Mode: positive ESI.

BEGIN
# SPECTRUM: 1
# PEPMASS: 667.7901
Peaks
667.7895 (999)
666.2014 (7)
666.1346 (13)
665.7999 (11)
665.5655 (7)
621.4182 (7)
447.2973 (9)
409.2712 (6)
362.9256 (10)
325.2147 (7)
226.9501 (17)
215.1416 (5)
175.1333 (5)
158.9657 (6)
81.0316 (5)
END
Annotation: Reads as inorganic or metal-containing ion. This scan alone may not settle the call. Confidence 0.78. Observed at 10.0 min.

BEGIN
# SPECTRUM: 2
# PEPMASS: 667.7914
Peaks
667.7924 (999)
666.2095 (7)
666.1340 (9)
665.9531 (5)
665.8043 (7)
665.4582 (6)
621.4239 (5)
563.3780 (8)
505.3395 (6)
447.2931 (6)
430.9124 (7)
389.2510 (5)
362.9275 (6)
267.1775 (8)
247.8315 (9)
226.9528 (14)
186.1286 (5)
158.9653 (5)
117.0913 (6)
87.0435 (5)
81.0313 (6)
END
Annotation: Reads as inorganic or metal-containing ion. This scan alone may not settle the call. Confidence 0.78. Observed at 10.0 min.

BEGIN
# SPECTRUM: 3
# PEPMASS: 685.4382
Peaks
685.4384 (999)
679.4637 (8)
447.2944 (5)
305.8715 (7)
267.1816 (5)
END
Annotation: Best ion formula, uncertain: C42H63NaO4P+. This ion alone may not settle the call. Observed at 10.3 min.

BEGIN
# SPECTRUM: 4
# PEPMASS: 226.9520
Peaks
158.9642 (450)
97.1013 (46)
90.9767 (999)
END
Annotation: Reads as salt cluster ion (C3HO4F3Na3+). Confidence 0.97. Observed at 10.1 min.

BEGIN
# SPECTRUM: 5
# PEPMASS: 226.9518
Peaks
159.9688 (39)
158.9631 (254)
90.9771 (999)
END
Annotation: Reads as salt cluster ion (C3HO4F3Na3+). Confidence 0.97. Observed at 10.2 min.

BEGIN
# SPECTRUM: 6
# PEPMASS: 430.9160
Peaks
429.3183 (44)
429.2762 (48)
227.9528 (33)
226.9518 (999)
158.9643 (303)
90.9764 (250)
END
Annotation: Reads as inorganic or metal-containing ion. Confidence 0.80. Observed at 10.1 min.

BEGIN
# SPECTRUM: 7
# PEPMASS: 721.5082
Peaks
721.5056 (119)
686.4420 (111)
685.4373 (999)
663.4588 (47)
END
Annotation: Best ion formula, uncertain: C44H70N2O4P+. This ion alone may not settle the call. Some main peaks are unassigned, so the spectrum may be mixed. Observed at 10.3 min.

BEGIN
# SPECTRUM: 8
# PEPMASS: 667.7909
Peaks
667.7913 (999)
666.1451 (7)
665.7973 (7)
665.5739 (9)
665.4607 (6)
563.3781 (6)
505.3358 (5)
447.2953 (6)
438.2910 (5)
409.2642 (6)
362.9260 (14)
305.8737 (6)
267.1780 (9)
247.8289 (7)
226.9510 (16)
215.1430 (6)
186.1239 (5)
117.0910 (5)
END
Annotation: Reads as inorganic or metal-containing ion. This scan alone may not settle the call. Confidence 0.78. Observed at 10.0 min.

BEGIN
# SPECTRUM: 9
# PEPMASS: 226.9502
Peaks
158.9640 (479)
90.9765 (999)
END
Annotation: Reads as inorganic or metal-containing ion. Confidence 0.80. Observed at 10.1 min.

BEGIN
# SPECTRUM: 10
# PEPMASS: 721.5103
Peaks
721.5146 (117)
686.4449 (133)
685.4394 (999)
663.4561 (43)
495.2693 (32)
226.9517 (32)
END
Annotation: Best ion formula, uncertain: C44H70N2O4P+. This ion alone may not settle the call. Some main peaks are unassigned, so the spectrum may be mixed. Observed at 10.3 min.

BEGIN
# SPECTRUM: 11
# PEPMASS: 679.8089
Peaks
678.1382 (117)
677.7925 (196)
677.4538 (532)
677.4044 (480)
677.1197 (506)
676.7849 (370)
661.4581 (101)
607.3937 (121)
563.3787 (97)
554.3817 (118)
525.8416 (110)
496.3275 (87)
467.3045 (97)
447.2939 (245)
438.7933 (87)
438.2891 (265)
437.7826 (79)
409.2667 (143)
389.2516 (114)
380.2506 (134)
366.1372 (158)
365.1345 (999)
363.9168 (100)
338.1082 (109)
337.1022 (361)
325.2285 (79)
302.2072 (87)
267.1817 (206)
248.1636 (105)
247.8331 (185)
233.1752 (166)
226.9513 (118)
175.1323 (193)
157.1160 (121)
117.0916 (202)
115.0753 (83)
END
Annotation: Low-mass fragments fit 117.0916 C6H13O2+, 115.0753 C6H11O2+. Observed at 10.2 min.

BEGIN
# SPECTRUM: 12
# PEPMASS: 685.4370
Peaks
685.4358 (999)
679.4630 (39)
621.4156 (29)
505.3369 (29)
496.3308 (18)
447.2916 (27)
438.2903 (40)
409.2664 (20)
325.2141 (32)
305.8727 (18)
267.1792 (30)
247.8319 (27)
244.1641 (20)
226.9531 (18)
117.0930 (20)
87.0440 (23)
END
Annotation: Best ion formula, uncertain: C42H63NaO4P+. This ion alone may not settle the call. Observed at 10.2 min.

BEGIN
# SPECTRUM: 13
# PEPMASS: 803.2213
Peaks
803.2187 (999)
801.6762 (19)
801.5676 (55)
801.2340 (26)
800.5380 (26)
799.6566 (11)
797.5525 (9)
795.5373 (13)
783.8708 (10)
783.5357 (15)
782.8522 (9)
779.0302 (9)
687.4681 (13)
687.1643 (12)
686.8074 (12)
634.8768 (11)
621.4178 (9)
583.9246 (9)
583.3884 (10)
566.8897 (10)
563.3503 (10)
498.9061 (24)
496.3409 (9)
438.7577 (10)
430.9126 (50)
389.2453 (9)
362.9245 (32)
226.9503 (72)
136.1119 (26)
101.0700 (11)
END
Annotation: Low-mass fragments fit 136.1119 C9H14N+, 101.0700 C4H9N2O+. Observed at 10.3 min.

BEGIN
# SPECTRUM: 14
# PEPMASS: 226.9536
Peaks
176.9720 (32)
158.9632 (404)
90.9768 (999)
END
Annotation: Reads as salt cluster ion (C3HO4F3Na3+). Confidence 0.97. Observed at 10.0 min.

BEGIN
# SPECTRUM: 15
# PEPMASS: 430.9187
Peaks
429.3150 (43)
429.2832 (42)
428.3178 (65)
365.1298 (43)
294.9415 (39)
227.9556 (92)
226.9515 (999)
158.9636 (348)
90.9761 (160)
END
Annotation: Reads as inorganic or metal-containing ion. Confidence 0.80. Observed at 10.0 min.

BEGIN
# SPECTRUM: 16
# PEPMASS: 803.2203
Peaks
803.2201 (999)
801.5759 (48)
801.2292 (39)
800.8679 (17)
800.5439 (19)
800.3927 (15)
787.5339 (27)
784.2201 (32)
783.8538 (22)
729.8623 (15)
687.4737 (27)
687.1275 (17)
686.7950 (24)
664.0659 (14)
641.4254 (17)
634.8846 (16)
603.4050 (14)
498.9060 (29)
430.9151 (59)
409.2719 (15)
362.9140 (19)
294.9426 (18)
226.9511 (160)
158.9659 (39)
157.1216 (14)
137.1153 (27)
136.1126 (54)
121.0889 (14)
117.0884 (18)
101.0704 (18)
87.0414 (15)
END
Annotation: Low-mass fragments fit 136.1126 C9H14N+, 101.0704 C4H9N2O+. Observed at 10.3 min.

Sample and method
Organism: Homo sapiens
Acquired on: maXis
This injection: material: feces
Dataset: Danone fermentation study
